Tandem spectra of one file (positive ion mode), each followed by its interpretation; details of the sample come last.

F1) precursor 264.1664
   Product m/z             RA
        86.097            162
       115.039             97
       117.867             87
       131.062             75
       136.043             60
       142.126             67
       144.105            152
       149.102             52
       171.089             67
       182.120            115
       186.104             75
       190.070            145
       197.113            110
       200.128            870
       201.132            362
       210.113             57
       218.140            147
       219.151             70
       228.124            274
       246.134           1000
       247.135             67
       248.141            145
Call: No formula scored well. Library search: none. It comes off at 0.7 min.

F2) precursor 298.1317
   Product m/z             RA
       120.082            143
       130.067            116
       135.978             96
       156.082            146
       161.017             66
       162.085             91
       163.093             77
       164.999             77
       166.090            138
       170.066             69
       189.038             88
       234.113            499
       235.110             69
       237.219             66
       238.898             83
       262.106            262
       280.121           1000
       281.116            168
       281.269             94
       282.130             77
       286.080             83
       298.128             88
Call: Mass differences fit H2O to 280.121, C5H8O4 to 166.090. No formula scored well. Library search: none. It comes off at 1.6 min.

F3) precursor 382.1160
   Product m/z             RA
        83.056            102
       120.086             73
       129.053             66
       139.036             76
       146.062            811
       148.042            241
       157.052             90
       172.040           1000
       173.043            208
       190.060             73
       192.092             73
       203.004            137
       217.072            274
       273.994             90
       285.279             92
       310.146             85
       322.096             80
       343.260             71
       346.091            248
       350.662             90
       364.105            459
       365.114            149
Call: Mass differences fit H2O to 364.105. No formula scored well. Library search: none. It comes off at 2.0 min.

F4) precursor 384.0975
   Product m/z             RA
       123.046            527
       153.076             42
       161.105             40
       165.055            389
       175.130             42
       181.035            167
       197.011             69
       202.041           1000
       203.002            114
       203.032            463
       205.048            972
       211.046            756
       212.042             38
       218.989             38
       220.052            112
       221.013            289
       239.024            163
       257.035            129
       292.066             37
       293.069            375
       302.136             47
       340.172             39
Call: No formula scored well. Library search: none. It comes off at 2.4 min.

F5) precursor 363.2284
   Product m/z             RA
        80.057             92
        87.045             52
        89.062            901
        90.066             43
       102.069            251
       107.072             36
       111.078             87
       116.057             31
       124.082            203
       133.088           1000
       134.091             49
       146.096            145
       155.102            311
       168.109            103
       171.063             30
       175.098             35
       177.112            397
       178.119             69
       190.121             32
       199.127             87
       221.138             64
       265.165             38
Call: Fragments with one fitting formula: 146.096 C10H12N+, 87.045 C4H7O2+. No formula scored well. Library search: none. It comes off at 3.3 min.

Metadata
Species: Homo sapiens
Mass spectrometer: maXis
Study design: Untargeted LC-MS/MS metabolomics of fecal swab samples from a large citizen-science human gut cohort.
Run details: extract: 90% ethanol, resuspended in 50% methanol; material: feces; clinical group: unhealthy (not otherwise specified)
Project: AmericanGut3K dataset
